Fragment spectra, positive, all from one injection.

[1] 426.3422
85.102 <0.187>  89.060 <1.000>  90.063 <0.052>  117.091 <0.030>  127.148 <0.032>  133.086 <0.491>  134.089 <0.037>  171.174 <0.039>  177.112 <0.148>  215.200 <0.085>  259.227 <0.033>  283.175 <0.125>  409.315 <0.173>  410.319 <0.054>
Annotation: Mass differences fit NH3 to 409.315. Assigned ions: 409.315 C21H45O7+, 283.175 C12H27O7+, 89.060 C4H9O2+, 85.102 C6H13+. Tentatively CCCCCCCCCOCCOCCOCCOCCOCCOCCO (C21H44O7, [M+NH4]+). Estimated probability 0.66. Eluted at 304 s.
Chance of each structure for C21H44O7 [M+NH4]+: CCCCCCCCCOCCOCCOCCOCCOCCOCCO (0.66); none of these (0.34)

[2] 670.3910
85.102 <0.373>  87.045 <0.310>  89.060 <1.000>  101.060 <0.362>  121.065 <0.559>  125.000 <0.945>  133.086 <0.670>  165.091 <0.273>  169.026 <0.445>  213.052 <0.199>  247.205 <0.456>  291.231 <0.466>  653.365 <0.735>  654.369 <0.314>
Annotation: Mass differences fit NH3 to 653.365. Peaks explained: 653.365 C31H58O12P+, 125.000 C2H6O4P+, 121.065 C8H9O+, 89.060 C4H9O2+. Ion formula probably C31H61NO12P+. Estimated probability 0.59. Eluted at 305 s.
Chance of each structure for C31H57O12P [M+NH4]+: CCCCCCCCCc1ccc(OCCOCCOCCOCCOCCOCCOCCOCCOP(=O)(O)O)cc1 (0.47); none of these (0.53)

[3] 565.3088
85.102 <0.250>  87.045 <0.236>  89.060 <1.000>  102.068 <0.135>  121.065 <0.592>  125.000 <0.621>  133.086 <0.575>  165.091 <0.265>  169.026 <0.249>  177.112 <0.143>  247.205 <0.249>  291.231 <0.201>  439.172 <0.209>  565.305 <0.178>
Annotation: Low-mass fragments fit 121.065 C8H9O+, 89.060 C4H9O2+, 85.102 C6H13+. Possible markers: 89.060 (polyethylene glycol unit). No formula scored well. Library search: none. Eluted at 306 s.

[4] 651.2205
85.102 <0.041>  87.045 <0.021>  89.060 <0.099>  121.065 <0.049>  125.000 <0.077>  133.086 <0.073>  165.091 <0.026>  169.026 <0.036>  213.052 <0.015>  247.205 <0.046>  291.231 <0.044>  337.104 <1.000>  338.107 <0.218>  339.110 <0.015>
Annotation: Peaks explained: 337.104 C18H18NaO5+, 247.205 C17H27O+, 121.065 C8H9O+, 85.102 C6H13+. Ion formula probably C36H36NaO10+. Estimated probability 0.83. Eluted at 304 s.

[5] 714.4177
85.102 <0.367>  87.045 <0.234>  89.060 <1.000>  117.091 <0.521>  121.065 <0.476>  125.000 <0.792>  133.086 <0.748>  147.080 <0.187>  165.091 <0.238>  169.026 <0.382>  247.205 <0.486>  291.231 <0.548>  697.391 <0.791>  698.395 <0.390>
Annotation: Mass differences fit NH3 to 697.391. Peaks explained: 125.000 C2H6O4P+, 89.060 C4H9O2+. Ion formula probably C33H65NO13P+. Estimated probability 0.56. Eluted at 303 s.
Chance of each structure for C33H61O13P [M+NH4]+: CCCCCCCCCc1ccc(OCCOCCOCCOCCOCCOCCOCCOCCOCCOP(=O)(O)O)cc1 (0.30); CCCCCCCCCc1ccccc1OCCOCCOCCOCCOCCOCCOCCOCCOCCOP(=O)(O)O (0.07); none of these (0.63)

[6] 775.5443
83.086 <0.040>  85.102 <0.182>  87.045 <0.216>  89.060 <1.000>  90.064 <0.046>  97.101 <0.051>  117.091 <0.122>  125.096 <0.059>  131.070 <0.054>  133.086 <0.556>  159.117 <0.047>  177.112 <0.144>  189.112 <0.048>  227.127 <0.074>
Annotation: Assigned ions: 89.060 C4H9O2+, 87.045 C4H7O2+. Likely formula C38H78O15 ([M+H]+, ion C38H79O15+). Estimated probability 0.80. Eluted at 314 s.
Chance of each structure for C38H78O15 [M+H]+: CCCCCCCCCCOCCOCCOCCOCCOCCOCCOCCOCCOCCOCCOCCOCCOCCOCCO (0.37); none of these (0.63)

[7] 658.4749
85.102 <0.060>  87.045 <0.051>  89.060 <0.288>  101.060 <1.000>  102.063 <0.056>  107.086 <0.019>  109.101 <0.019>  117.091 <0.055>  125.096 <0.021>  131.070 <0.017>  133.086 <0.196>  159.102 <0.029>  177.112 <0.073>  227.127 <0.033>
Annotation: Peaks explained: 101.060 C5H9O2+, 89.060 C4H9O2+, 85.102 C6H13+. Ion formula probably C32H68NO12+. Estimated probability 0.77. Eluted at 307 s.
Chance of each structure for C32H64O12 [M+NH4]+: CC(=O)OC(C)COC(C)COC(C)COC(C)COC(C)COC(C)COC(C)COC(C)COC(C)COC(C)CO (in silico) (0.06); CC(=O)OCC(C)OCC(C)OCC(C)OCC(C)OCC(C)OCC(C)OCC(C)OCC(C)OCC(C)OCC(C)O (in silico) (0.04); CCC(=O)OCCOCC(C)OCC(C)OCC(C)OCC(C)OCC(C)OCC(C)OCC(C)OCC(C)OCC(C)O (in silico) (0.03); none of these (0.87)

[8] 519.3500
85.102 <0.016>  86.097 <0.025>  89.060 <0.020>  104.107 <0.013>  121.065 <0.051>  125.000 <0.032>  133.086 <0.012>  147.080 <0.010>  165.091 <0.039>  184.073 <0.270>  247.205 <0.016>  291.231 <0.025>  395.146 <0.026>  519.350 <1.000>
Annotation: Low-mass fragments fit 121.065 C8H9O+, 89.060 C4H9O2+, 86.097 C5H12N+. No formula scored well. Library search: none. Eluted at 303 s.

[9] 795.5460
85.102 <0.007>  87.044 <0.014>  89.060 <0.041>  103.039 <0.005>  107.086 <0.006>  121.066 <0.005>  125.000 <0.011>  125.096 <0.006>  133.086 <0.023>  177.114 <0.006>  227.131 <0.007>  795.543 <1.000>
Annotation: Tentatively CC(O)COC(C)COC(C)COC(C)COC(C)COC(C)COC(C)COC(C)COC(C)COC(C)COC(C)COC(C)COC(C)CO (C39H80O14, [M+Na]+). This ion alone may not settle the call. Estimated probability 0.51. Eluted at 306 s.

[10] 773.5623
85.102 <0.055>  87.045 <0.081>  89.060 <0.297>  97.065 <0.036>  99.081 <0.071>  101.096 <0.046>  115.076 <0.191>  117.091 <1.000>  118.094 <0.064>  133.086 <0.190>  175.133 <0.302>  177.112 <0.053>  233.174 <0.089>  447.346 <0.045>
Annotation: Main product ions: 233.174 C12H25O4+, 175.133 C9H19O3+, 117.091 C6H13O2+, 115.076 C6H11O2+, 89.060 C4H9O2+, 87.045 C4H7O2+. Tentatively CC(O)COC(C)COC(C)COC(C)COC(C)COC(C)COC(C)COC(C)COC(C)COC(C)COC(C)COC(C)COC(C)CO (C39H80O14, [M+H]+). Estimated probability 0.63. Eluted at 308 s.
Chance of each structure for C39H80O14 [M+H]+: CC(O)COC(C)COC(C)COC(C)COC(C)COC(C)COC(C)COC(C)COC(C)COC(C)COC(C)COC(C)COC(C)CO (0.63); none of these (0.37)

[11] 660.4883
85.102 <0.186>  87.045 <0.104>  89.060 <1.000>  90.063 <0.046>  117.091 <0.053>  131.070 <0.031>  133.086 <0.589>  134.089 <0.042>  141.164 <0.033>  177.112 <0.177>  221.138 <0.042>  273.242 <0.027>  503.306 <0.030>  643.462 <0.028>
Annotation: Fragment formulas: 117.091 C6H13O2+, 89.060 C4H9O2+, 87.045 C4H7O2+, 85.102 C6H13+. Tentatively CCCCCCCCCCOCCOCCOCCOCCOCCOCCOCCOCCOCCOCCOCCO or a related isomer (C32H66O12, [M+NH4]+). Class: Organooxygen compounds. Estimated probability 0.59. Eluted at 313 s.
Chance of each structure for C32H66O12 [M+NH4]+: CCCCCCCCCCOCCOCCOCCOCCOCCOCCOCCOCCOCCOCCOCCO (0.59); none of these (0.41)

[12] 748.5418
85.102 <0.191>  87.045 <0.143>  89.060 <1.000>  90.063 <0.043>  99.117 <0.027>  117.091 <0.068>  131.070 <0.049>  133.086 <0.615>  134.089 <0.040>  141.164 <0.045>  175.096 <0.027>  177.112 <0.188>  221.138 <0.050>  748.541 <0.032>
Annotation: Main product ions: 221.138 C10H21O5+, 131.070 C6H11O3+, 117.091 C6H13O2+, 89.060 C4H9O2+, 87.045 C4H7O2+, 85.102 C6H13+. Tentatively CCCCCCCCCCOCCOCCOCCOCCOCCOCCOCCOCCOCCOCCOCCOCCOCCO or a related isomer (C36H74O14, [M+NH4]+). Estimated probability 0.58. Eluted at 309 s.
Chance of each structure for C36H74O14 [M+NH4]+: CCCCCCCCCCOCCOCCOCCOCCOCCOCCOCCOCCOCCOCCOCCOCCOCCO (0.58); none of these (0.42)

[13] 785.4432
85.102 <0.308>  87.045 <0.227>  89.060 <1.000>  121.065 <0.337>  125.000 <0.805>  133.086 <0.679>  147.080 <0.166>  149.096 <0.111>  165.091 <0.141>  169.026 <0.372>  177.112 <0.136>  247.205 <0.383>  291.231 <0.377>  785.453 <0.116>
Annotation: Low-mass fragments fit 121.065 C8H9O+, 89.060 C4H9O2+, 85.102 C6H13+. Possible markers: 89.060 (polyethylene glycol unit). No formula scored well. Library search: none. Eluted at 305 s.

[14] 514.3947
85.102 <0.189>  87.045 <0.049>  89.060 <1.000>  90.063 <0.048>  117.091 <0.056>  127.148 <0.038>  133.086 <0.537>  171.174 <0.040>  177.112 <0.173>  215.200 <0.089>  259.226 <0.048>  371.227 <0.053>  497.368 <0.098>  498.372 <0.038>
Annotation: Fragments: 497.368 C25H53O9+, 215.200 C13H27O2+, 89.060 C4H9O2+, 85.102 C6H13+. Tentatively CCCCCCCCCOCCOCCOCCOCCOCCOCCOCCOCCO (C25H52O9, [M+NH4]+). Estimated probability 0.65. Eluted at 303 s.
Chance of each structure for C25H52O9 [M+NH4]+: CCCCCCCCCOCCOCCOCCOCCOCCOCCOCCOCCO (0.65); none of these (0.35)

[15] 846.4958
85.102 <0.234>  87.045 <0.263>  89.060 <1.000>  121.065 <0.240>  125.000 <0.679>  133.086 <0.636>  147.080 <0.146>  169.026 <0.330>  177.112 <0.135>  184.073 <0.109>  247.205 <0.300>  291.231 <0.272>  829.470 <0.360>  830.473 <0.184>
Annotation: Mass differences fit NH3 to 829.470. Fragments: 829.470 C39H74O16P+, 125.000 C2H6O4P+, 89.060 C4H9O2+. Likely formula C39H73O16P ([M+NH4]+, ion C39H77NO16P+). Estimated probability 0.72. Eluted at 306 s.
Chance of each structure for C39H73O16P [M+NH4]+: CCCCCCCCCc1ccc(OCCOCCOCCOCCOCCOCCOCCOCCOCCOCCOCCOCCOP(=O)(O)O)cc1 (in silico) (0.17); none of these (0.83)

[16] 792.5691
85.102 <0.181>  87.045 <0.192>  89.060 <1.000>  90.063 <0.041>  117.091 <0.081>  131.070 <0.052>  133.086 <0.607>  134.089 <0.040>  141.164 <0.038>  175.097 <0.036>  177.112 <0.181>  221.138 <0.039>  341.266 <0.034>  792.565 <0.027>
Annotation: Peaks explained: 117.091 C6H13O2+, 89.060 C4H9O2+, 87.045 C4H7O2+, 85.102 C6H13+. Tentatively CCCCCCCCCCOCCOCCOCCOCCOCCOCCOCCOCCOCCOCCOCCOCCOCCOCCO or a related isomer (C38H78O15, [M+NH4]+). Class: Organooxygen compounds. Estimated probability 0.69. Eluted at 313 s.
Chance of each structure for C38H78O15 [M+NH4]+: CCCCCCCCCCOCCOCCOCCOCCOCCOCCOCCOCCOCCOCCOCCOCCOCCOCCO (0.69); none of these (0.31)

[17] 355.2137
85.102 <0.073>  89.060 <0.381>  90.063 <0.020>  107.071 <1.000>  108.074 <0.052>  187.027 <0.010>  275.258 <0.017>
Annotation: Assigned ions: 107.071 C4H11O3+, 89.060 C4H9O2+. Likely 2-(2-dodecoxyethoxy)ethyl hydrogen sulfate, CCCCCCCCCCCCOCCOCCOS(=O)(=O)O or a close isomer (C16H34O6S, [M+H]+). Estimated probability 0.74. Eluted at 312 s.
Chance of each structure for C16H34O6S [M+H]+: 2-(2-dodecoxyethoxy)ethyl hydrogen sulfate, CCCCCCCCCCCCOCCOCCOS(=O)(=O)O (0.74); none of these (0.26)

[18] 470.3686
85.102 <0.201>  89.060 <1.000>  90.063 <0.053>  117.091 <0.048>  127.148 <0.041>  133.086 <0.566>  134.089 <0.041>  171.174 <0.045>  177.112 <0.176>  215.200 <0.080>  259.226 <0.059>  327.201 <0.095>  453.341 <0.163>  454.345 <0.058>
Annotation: Mass differences fit NH3 to 453.341. Fragment formulas: 89.060 C4H9O2+, 85.102 C6H13+. Tentatively CCCCCCCCCOCCOCCOCCOCCOCCOCCOCCO (C23H48O8, [M+NH4]+). Estimated probability 0.62. Eluted at 303 s.
Chance of each structure for C23H48O8 [M+NH4]+: CCCCCCCCCOCCOCCOCCOCCOCCOCCOCCO (0.62); none of these (0.38)

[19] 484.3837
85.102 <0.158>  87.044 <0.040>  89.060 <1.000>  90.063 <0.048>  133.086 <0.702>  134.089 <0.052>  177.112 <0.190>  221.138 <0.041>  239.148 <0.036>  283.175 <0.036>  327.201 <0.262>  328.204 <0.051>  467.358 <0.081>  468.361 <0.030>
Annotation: Tentatively CCCCCCCCCCOCCOCCOCCOCCOCCOCCOCCO or a related isomer (C24H50O8, [M+NH4]+). Estimated probability 0.50. Eluted at 312 s.
Chance of each structure for C24H50O8 [M+NH4]+: CCCCCCCCCCOCCOCCOCCOCCOCCOCCOCCO (0.50); none of these (0.50)

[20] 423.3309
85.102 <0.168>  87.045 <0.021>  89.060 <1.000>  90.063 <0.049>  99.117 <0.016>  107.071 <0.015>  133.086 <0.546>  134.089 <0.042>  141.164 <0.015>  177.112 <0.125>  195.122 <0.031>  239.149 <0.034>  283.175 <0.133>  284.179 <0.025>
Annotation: Assigned ions: 283.175 C12H27O7+, 89.060 C4H9O2+, 85.102 C6H13+. Tentatively CCCCCCCCCCOCCOCCOCCOCCOCCOCCO or a related isomer (C22H46O7, [M+H]+). Estimated probability 0.63. Eluted at 311 s.
Chance of each structure for C22H46O7 [M+H]+: CCCCCCCCCCOCCOCCOCCOCCOCCOCCO (0.63); CCCCCC(CCC)COCCOCCOCCOCCOCCOCCO (0.05); none of these (0.32)

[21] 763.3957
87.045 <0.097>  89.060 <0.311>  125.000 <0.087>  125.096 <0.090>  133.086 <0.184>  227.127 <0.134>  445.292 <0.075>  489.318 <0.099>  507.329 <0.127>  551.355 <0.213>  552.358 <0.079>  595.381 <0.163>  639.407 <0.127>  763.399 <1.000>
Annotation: Ion formula probably C35H65NaO14P+. This ion alone may not settle the call. Estimated probability 0.69. Eluted at 306 s.

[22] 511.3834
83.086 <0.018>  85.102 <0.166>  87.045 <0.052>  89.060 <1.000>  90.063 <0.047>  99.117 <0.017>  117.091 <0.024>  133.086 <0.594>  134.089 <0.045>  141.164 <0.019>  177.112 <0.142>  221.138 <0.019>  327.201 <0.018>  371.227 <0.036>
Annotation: Main product ions: 89.060 C4H9O2+, 87.045 C4H7O2+, 85.102 C6H13+. Tentatively CCCCCCCCCCOCCOCCOCCOCCOCCOCCOCCOCCO or a related isomer (C26H54O9, [M+H]+). Estimated probability 0.60. Eluted at 311 s.
Chance of each structure for C26H54O9 [M+H]+: CCCCCCCCCCOCCOCCOCCOCCOCCOCCOCCOCCO (0.60); none of these (0.40)

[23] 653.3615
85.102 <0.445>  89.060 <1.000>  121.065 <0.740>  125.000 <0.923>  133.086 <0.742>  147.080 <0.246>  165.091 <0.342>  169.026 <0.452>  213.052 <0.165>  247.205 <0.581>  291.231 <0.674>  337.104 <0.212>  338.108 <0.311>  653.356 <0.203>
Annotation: Low-mass fragments fit 121.065 C8H9O+, 89.060 C4H9O2+, 85.102 C6H13+. Possible markers: 89.060 (polyethylene glycol unit). No formula scored well. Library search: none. Eluted at 303 s.

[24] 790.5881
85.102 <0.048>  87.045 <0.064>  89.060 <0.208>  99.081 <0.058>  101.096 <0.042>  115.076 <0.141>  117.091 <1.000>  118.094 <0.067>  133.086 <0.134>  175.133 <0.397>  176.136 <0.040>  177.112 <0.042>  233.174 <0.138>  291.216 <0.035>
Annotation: Fragments: 175.133 C9H19O3+, 117.091 C6H13O2+. [M+NH4]+ of C39H80O14, probably CC(O)COC(C)COC(C)COC(C)COC(C)COC(C)COC(C)COC(C)COC(C)COC(C)COC(C)COC(C)COC(C)CO. Estimated probability 0.74. Eluted at 307 s.
Chance of each structure for C39H80O14 [M+NH4]+: CC(O)COC(C)COC(C)COC(C)COC(C)COC(C)COC(C)COC(C)COC(C)COC(C)COC(C)COC(C)COC(C)CO (0.74); none of these (0.26)

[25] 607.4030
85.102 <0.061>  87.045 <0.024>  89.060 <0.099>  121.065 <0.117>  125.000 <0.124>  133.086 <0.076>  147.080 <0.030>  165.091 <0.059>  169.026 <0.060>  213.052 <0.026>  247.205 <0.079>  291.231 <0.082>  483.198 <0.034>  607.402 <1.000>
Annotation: Likely formula C29H60O11 ([M+Na]+, ion C29H60NaO11+). This ion alone may not settle the call. Estimated probability 0.85. Eluted at 304 s.

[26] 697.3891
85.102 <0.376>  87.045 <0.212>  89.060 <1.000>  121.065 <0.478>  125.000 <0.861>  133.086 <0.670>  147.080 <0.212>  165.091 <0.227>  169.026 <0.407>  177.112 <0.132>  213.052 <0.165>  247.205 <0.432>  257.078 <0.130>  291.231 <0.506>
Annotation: Low-mass fragments fit 121.065 C8H9O+, 89.060 C4H9O2+, 85.102 C6H13+. Possible markers: 89.060 (polyethylene glycol unit). No formula scored well. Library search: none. Eluted at 304 s.

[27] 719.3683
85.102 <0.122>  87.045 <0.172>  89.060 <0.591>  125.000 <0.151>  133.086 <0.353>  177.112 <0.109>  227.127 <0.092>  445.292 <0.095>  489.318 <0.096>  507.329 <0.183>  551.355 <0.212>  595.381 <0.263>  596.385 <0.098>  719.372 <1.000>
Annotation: Low-mass fragments fit 89.060 C4H9O2+, 87.045 C4H7O2+, 85.102 C6H13+. Possible markers: 89.060 (polyethylene glycol unit). No formula scored well. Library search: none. Eluted at 306 s.

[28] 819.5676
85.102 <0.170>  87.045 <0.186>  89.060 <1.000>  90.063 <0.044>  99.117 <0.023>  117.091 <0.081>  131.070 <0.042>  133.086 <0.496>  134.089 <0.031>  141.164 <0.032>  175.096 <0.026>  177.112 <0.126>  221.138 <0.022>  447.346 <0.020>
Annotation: Main product ions: 89.060 C4H9O2+, 87.045 C4H7O2+, 85.102 C6H13+. Ion formula probably C40H83O16+. Class: Organooxygen compounds. Estimated probability 0.84. Eluted at 311 s.

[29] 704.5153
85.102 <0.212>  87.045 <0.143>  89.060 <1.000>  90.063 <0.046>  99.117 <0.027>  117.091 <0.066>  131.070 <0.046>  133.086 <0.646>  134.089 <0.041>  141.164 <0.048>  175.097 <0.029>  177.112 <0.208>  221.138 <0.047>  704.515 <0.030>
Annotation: Main product ions: 221.138 C10H21O5+, 141.164 C10H21+, 117.091 C6H13O2+, 89.060 C4H9O2+, 87.045 C4H7O2+, 85.102 C6H13+. Tentatively CCCCCCCCCCOCCOCCOCCOCCOCCOCCOCCOCCOCCOCCOCCOCCO or a related isomer (C34H70O13, [M+NH4]+). Estimated probability 0.54. Eluted at 309 s.
Chance of each structure for C34H70O13 [M+NH4]+: CCCCCCCCCCOCCOCCOCCOCCOCCOCCOCCOCCOCCOCCOCCOCCO (0.54); none of these (0.46)

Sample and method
Listed for the study as a whole: Homo sapiens, environmental samples
Instrument: Orbitrap (Q-Exactive)
Preparation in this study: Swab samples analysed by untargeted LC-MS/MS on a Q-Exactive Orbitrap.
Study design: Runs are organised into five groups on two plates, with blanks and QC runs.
Material: swab
Repository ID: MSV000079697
